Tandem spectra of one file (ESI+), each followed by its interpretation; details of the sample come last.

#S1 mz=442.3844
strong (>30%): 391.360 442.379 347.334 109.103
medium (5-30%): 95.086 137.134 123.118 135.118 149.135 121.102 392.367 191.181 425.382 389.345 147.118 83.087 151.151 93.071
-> Fragments with one fitting formula: 137.134 C10H17+, 93.071 C7H9+, 83.087 C6H11+. No confident formula. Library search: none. It comes off at 882 s.

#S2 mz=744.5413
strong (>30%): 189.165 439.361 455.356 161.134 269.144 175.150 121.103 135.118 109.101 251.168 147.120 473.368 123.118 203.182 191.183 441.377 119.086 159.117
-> No confident formula. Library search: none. It comes off at 883 s.

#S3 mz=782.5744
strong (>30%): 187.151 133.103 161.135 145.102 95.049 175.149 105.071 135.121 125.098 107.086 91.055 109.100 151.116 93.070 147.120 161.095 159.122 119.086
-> No confident formula. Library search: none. It comes off at 886 s.

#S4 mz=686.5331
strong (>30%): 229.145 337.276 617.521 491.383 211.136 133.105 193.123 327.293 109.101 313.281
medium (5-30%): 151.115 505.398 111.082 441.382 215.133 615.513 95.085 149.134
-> Fragments with one fitting formula: 111.082 C7H11O+, 109.101 C8H13+. No confident formula. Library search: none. It comes off at 887 s.

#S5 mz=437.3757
strong (>30%): 437.382 [precursor] 419.370 [C31H47+]
medium (5-30%): 189.167 135.118 161.135 149.133 217.161 [C15H21O+] 175.152 395.333 [C28H43O+] 109.102 [C8H13+] 420.378 205.197 259.244 [C19H31+] 229.197 [C17H25+] 199.152 187.150 349.290 [C26H37+] 173.137
-> Best ion formula, uncertain: C31H49O+. Estimated probability 0.68. It comes off at 888 s.
Possible structures for C31H48O [M+H]+ (probability): C=CC1(C)C(=O)CCC2(C)C1CCC1(C)C2CC=C2C3C(C)C(C)CCC3(C)CCC21C (14%); C=C(C)C1CCC2(C=O)CCC3(C)C(CCC4C5(C)CC=C(C)C(C)(C)C5CCC43C)C12 (8%); C#CC1(C)C(O)CCC2(C)C1CCC1(C)C2CCC2C3C(C(=C)C)CCC3(C)CCC21C (6%); C=CC12CCC(C(=C)C)C1C1CCC3C4(C)CCC(=O)C(C)(C)C4CCC3(C)C1(C)CC2 (5%); none of these (67%)

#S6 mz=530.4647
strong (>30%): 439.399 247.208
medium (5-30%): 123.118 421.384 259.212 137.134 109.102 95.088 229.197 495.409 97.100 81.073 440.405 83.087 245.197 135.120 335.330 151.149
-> Losses from the precursor: C3H9NO2 to 439.399. Fragments with one fitting formula: 151.149 C11H19+, 137.134 C10H17+, 109.102 C8H13+, 97.100 C7H13+, 83.087 C6H11+. No confident formula. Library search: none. It comes off at 892 s.

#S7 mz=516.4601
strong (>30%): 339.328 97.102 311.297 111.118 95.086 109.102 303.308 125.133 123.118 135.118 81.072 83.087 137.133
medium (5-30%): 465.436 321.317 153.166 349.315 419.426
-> Fragments with one fitting formula: 137.133 C10H17+, 125.133 C9H17+, 111.118 C8H15+, 109.102 C8H13+, 97.102 C7H13+, 95.086 C7H11+, 83.087 C6H11+. No confident formula. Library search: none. It comes off at 899 s.

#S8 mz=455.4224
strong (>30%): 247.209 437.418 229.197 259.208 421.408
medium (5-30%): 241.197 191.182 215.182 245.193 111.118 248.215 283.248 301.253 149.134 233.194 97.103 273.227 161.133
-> Fragments with one fitting formula: 111.118 C8H15+, 97.103 C7H13+. No confident formula. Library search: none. It comes off at 900 s.

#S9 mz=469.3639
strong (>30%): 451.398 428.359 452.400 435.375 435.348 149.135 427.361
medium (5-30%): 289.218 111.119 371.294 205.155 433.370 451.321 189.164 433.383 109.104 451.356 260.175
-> Best ion formula, uncertain: C31H49O3+. This scan alone may not settle the call. It comes off at 901 s.

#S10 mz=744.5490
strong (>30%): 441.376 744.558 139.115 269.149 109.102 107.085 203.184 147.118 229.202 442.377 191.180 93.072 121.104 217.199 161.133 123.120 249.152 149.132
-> Fragments with one fitting formula: 109.102 C8H13+, 93.072 C7H9+. No confident formula. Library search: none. It comes off at 905 s.

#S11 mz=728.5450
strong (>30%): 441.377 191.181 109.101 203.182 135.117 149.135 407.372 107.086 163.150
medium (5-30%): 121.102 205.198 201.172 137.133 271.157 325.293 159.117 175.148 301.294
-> Fragments with one fitting formula: 137.133 C10H17+, 109.101 C8H13+, 107.086 C8H11+. No confident formula. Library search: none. It comes off at 907 s.

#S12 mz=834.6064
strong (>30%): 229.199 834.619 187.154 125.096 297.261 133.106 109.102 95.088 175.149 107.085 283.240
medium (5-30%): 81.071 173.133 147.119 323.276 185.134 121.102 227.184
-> Fragments with one fitting formula: 109.102 C8H13+, 81.071 C6H9+. No confident formula. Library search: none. It comes off at 910 s.

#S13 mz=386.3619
strong (>30%): 369.339 [C23H45O3+] 309.320 97.102 [C7H13+] 291.308 95.087 [C7H11+] 111.117 [C8H15+] 137.134 109.103 [C8H13+] 123.117 113.098
medium (5-30%): 83.090 81.072 370.343 151.151 310.323 351.365 139.152 125.134 [C9H17+]
-> Likely formula C23H44O3 ([M+NH4]+, ion C23H48NO3+). Estimated probability 0.81. It comes off at 912 s.
Possible structures for C23H44O3 [M+NH4]+ (probability): 17-oxotricosanoic acid, CCCCCCC(=O)CCCCCCCCCCCCCCCC(=O)O (20%); 18-oxotricosanoic acid, CCCCCC(=O)CCCCCCCCCCCCCCCCC(=O)O (6%); 16-oxotricosanoic acid, CCCCCCCC(=O)CCCCCCCCCCCCCCC(=O)O (4%); 11-oxotricosanoic acid, CCCCCCCCCCCCC(=O)CCCCCCCCCC(=O)O (4%); 10-oxotricosanoic acid, CCCCCCCCCCCCCC(=O)CCCCCCCCC(=O)O (3%); none of these (63%)

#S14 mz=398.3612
strong (>30%): 381.340 [C24H45O3+] 303.307 [C22H39+] 321.317 [C22H41O+] 135.120
medium (5-30%): 109.103 [C8H13+] 121.101 97.102 [C7H13+] 382.344 95.087 [C7H11+] 111.118 [C8H15+] 149.135 83.086 [C6H11+] 177.167 339.325 [C22H43O2+] 151.156 107.087 [C8H11+] 304.310 398.358 [precursor]
-> Best ion formula, uncertain: C24H48NO3+. Estimated probability 0.57. It comes off at 913 s.

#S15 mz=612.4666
strong (>30%): 441.378 285.246
medium (5-30%): 229.201 479.375 [C29H51O5+] 561.451 137.063 149.136 211.207 [C14H27O+] 95.088 407.369 [C30H47+] 147.122 109.104 325.290 [C24H37+] 191.182 107.088 333.248 119.087 [C9H11+] 259.208 [C18H27O+]
-> Best ion formula, uncertain: C38H62NO5+. This scan alone may not settle the call. Estimated probability 0.84. It comes off at 913 s.

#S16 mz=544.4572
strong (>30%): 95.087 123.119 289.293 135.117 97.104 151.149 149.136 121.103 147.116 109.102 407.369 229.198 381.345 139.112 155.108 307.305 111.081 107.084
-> Fragments with one fitting formula: 155.108 C9H15O2+, 151.149 C11H19+, 109.102 C8H13+, 95.087 C7H11+. No confident formula. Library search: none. It comes off at 915 s.

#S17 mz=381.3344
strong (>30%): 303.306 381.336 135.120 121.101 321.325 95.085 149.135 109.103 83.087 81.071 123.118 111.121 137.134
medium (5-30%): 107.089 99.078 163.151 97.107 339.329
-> Fragments with one fitting formula: 137.134 C10H17+, 83.087 C6H11+, 81.071 C6H9+. No confident formula. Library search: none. It comes off at 916 s.

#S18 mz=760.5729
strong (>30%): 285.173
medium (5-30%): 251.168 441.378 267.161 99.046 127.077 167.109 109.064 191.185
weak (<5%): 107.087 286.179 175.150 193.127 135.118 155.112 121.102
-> Fragments with one fitting formula: 127.077 C7H11O2+, 99.046 C5H7O2+. No confident formula. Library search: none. It comes off at 918 s.

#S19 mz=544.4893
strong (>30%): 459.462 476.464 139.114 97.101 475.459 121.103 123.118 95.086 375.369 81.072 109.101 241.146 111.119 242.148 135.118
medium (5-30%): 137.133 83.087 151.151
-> Fragments with one fitting formula: 137.133 C10H17+, 97.101 C7H13+, 95.086 C7H11+. No confident formula. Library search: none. It comes off at 919 s.

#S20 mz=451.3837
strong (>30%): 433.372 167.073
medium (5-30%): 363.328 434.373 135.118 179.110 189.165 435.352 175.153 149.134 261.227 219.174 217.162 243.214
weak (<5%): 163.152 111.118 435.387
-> Losses from the precursor: H2O to 433.372. No confident formula. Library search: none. It comes off at 919 s.

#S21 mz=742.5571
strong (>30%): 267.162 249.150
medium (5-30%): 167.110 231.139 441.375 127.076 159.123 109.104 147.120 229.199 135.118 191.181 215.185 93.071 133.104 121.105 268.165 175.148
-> Fragments with one fitting formula: 93.071 C7H9+. No confident formula. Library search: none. It comes off at 920 s.

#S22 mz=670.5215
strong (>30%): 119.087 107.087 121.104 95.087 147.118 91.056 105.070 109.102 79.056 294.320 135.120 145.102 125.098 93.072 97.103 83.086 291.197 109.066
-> Fragments with one fitting formula: 109.102 C8H13+, 109.066 C7H9O+, 107.087 C8H11+, 97.103 C7H13+, 95.087 C7H11+, 83.086 C6H11+, 79.056 C6H7+. No confident formula. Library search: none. It comes off at 924 s.

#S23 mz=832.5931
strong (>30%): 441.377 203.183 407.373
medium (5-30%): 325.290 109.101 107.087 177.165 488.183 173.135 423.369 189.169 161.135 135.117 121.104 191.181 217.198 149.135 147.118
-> Fragments with one fitting formula: 107.087 C8H11+. No confident formula. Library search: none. It comes off at 934 s.

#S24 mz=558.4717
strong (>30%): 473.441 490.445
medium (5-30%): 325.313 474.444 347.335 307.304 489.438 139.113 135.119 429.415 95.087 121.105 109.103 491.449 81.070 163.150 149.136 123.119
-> Tentative formulas, best first: C32H64NO6+, score 0.59. If right, neutral C32H60O6, [M+NH4]+. Assuming C32H64NO6+: fragment formulas: 490.445 C28H60NO5+, 325.313 C21H41O2+, 139.113 C9H15O+, 109.103 C8H13+, 95.087 C7H11+, 81.070 C6H9+. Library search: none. It comes off at 940 s.

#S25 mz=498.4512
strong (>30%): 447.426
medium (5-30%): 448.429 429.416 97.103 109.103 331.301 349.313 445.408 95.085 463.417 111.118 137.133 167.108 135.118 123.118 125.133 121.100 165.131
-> Best ion formula, uncertain: C30H60NO4+. It comes off at 942 s.

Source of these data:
Source given for the study: eudicotyledons
Acquired on: Maxis II q-TOF
Preparation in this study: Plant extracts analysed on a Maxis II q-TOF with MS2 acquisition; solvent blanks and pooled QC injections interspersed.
Project: Various plant parts
